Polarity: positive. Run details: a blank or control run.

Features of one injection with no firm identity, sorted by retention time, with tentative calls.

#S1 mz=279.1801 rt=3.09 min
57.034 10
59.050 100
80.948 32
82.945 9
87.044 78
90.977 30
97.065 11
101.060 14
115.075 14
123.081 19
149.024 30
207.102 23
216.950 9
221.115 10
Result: Likely formula C13H26O6 ([M+H]+, ion C13H27O6+). Estimated probability 0.75.
Peak assignments: 115.075 C6H11O2+ | 101.060 C5H9O2+ | 97.065 C6H9O+ | 87.044 C4H7O2+ | 59.050 C3H7O+ | 57.034 C3H5O+

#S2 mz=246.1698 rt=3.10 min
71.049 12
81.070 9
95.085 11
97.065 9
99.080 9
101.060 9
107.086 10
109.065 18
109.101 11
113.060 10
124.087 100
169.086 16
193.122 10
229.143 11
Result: Likely formula C12H20O4 ([M+NH4]+, ion C12H24NO4+).

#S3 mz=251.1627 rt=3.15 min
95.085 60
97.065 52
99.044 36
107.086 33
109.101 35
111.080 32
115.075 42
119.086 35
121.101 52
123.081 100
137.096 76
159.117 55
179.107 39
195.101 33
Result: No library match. No confident formula. Losses from the precursor: C4H8 to 195.101. Fragments with one fitting formula: 159.117 C12H15+, 137.096 C9H13O+, 121.101 C9H13+, 119.086 C9H11+, 115.075 C6H11O2+, 111.080 C7H11O+, 109.101 C8H13+, 107.086 C8H11+, 99.044 C5H7O2+, 97.065 C6H9O+, 95.085 C7H11+.

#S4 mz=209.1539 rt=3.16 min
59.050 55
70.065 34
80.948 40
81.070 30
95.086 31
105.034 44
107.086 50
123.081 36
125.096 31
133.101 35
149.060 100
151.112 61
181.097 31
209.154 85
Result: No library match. No confident formula. Fragments with one fitting formula: 151.112 C10H15O+, 133.101 C10H13+, 125.096 C8H13O+, 107.086 C8H11+, 95.086 C7H11+, 81.070 C6H9+, 59.050 C3H7O+.

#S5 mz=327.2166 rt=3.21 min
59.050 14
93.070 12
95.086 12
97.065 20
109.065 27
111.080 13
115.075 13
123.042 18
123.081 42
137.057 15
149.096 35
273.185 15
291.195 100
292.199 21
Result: Likely formula C18H30O5 ([M+H]+, ion C18H31O5+). Estimated probability 0.81.
Peak assignments: 291.195 C18H27O3+ (loss of 2 H2O) | 273.185 C18H25O2+ (loss of 3 H2O) | 149.096 C10H13O+ | 115.075 C6H11O2+ | 111.080 C7H11O+ | 109.065 C7H9O+ | 97.065 C6H9O+ | 95.086 C7H11+ | 93.070 C7H9+ | 59.050 C3H7O+

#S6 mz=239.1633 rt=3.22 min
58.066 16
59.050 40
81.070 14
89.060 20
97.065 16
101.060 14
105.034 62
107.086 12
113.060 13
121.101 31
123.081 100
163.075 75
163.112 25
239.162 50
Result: Tentative composition C14H23O3+. Estimated probability 0.59.
Candidates for C14H22O3 [M+H]+, with the chance of each: 2-[(3S,4R)-4-methyl-2-oxo-3-(3-oxobutyl)cyclohexyl]propanal, CC(=O)CCC1C(=O)C(C(C)C=O)CCC1C 0.10 | 2,6-dimethyl-2,6-bis(2-oxopropyl)cyclohexan-1-one, CC(=O)CC1(C)CCCC(C)(CC(C)=O)C1=O 0.06 | other 0.84
Peak assignments: 239.162 precursor | 163.112 C11H15O+ (loss of C3H8O2) | 121.101 C9H13+ | 113.060 C6H9O2+ | 107.086 C8H11+ | 105.034 C7H5O+ | 101.060 C5H9O2+ | 97.065 C6H9O+ | 81.070 C6H9+ | 59.050 C3H7O+

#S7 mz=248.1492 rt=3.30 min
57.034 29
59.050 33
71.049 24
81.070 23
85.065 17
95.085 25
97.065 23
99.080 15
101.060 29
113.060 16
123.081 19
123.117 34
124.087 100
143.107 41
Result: Tentative composition C11H22NO5+. Estimated probability 0.65.
Peak assignments: 143.107 C8H15O2+ | 123.117 C9H15+ | 113.060 C6H9O2+ | 101.060 C5H9O2+ | 99.080 C6H11O+ | 97.065 C6H9O+ | 95.085 C7H11+ | 85.065 C5H9O+ | 81.070 C6H9+ | 71.049 C4H7O+ | 59.050 C3H7O+ | 57.034 C3H5O+

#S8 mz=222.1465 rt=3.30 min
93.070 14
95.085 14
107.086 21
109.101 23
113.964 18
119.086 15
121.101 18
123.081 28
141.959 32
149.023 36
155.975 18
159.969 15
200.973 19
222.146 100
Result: Composition C11H21NNaO2+; not identified further. This ion alone may not settle the call. Estimated probability 0.94.
Peak assignments: 222.146 precursor | 121.101 C9H13+ | 119.086 C9H11+ | 109.101 C8H13+ | 107.086 C8H11+ | 95.085 C7H11+ | 93.070 C7H9+

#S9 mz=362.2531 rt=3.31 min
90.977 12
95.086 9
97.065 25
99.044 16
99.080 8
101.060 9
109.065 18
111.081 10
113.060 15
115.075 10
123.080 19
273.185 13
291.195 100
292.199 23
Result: Tentatively delta14-9-PhytoF, CCC(O)C=CC(O)C1CC(O)C(CCCCCCCC(=O)O)O1 or a related isomer (C18H32O6, [M+NH4]+). Estimated probability 0.51.
Peak assignments: 291.195 C18H27O3+ (loss of H9NO3) | 273.185 C18H25O2+ (loss of H11NO4) | 115.075 C6H11O2+ | 113.060 C6H9O2+ | 111.081 C7H11O+ | 109.065 C7H9O+ | 101.060 C5H9O2+ | 99.080 C6H11O+ | 99.044 C5H7O2+ | 97.065 C6H9O+ | 95.086 C7H11+

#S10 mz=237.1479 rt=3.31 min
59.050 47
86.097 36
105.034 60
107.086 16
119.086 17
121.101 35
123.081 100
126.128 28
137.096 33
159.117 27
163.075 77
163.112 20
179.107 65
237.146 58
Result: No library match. No confident formula. Fragments with one fitting formula: 163.112 C11H15O+, 159.117 C12H15+, 137.096 C9H13O+, 126.128 C8H16N+, 121.101 C9H13+, 119.086 C9H11+, 107.086 C8H11+, 86.097 C5H12N+, 59.050 C3H7O+.

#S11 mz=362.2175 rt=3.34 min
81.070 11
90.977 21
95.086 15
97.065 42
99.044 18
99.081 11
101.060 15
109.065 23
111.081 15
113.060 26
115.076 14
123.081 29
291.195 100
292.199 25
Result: Likely formula C17H28O7 ([M+NH4]+, ion C17H32NO7+). This scan alone may not settle the call. Estimated probability 0.77.
Peak assignments: 115.076 C6H11O2+ | 113.060 C6H9O2+ | 111.081 C7H11O+ | 109.065 C7H9O+ | 101.060 C5H9O2+ | 99.081 C6H11O+ | 99.044 C5H7O2+ | 97.065 C6H9O+ | 95.086 C7H11+ | 81.070 C6H9+

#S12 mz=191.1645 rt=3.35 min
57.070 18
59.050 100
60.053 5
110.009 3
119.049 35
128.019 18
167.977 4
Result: Likely formula C10H22O3 ([M+H]+, ion C10H23O3+). This scan alone may not settle the call. Estimated probability 0.85.
Candidates for C10H22O3 [M+H]+, with the chance of each: 1-(1-butoxypropan-2-yloxy)propan-2-ol, CCCCOCC(C)OCC(C)O 0.22 | 2-(2-butoxypropoxy)propan-1-ol, CCCCOC(C)COC(C)CO 0.04 | 3-(3-butoxypropoxy)propan-1-ol, CCCCOCCCOCCCO (in silico) 0.03 | other 0.71
Peak assignments: 59.050 C3H7O+ | 57.070 C4H9+

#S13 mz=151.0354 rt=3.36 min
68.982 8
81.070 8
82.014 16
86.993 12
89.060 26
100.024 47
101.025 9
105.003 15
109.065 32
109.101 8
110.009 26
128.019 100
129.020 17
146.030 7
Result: Probably not a sample metabolite as such: magnesium adduct ion, MgC5H7N2O2+. Estimated probability 0.79.

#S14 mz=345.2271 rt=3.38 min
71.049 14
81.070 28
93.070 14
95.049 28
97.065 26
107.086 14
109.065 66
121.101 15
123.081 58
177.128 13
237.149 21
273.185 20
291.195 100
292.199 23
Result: Tentatively delta14-9-PhytoF, CCC(O)C=CC(O)C1CC(O)C(CCCCCCCC(=O)O)O1 or a related isomer (C18H32O6, [M+H]+). Estimated probability 0.61.
Candidates for C18H32O6 [M+H]+, with the chance of each: delta14-9-PhytoF, CCC(O)C=CC(O)C1CC(O)C(CCCCCCCC(=O)O)O1 0.10 | delta14-10-PhytoF, CCC(O)C=CC1OC(C(O)CCCCCCCC(=O)O)CC1O 0.05 | FA 18:2+4O, CCC(O)C1CC(O)C(C=CC(O)CCCCCCCC(=O)O)O1 0.04 | delta10-13-PhytoF, CCC1OC(C(O)C=CC(O)CCCCCCCC(=O)O)CC1O 0.03 | other 0.78
Peak assignments: 291.195 C18H27O3+ (loss of 3 H2O) | 273.185 C18H25O2+ (loss of H8O4) | 177.128 C12H17O+ | 121.101 C9H13+ | 109.065 C7H9O+ | 107.086 C8H11+ | 97.065 C6H9O+ | 95.049 C6H7O+ | 93.070 C7H9+ | 81.070 C6H9+ | 71.049 C4H7O+

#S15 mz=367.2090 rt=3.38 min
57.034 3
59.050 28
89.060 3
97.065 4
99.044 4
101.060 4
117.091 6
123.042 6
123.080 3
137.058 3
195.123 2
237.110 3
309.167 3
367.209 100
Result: Tentative composition C18H32NaO6+. Estimated probability 0.65.
Peak assignments: 367.209 precursor | 309.167 C15H26NaO5+ (loss of C3H6O) | 237.110 C11H18NaO4+ | 195.123 C8H19O5+ | 137.058 C6H10NaO2+ | 123.042 C5H8NaO2+ | 117.091 C6H13O2+ | 101.060 C5H9O2+ | 99.044 C5H7O2+ | 97.065 C6H9O+ | 89.060 C4H9O2+ | 59.050 C3H7O+ | 57.034 C3H5O+
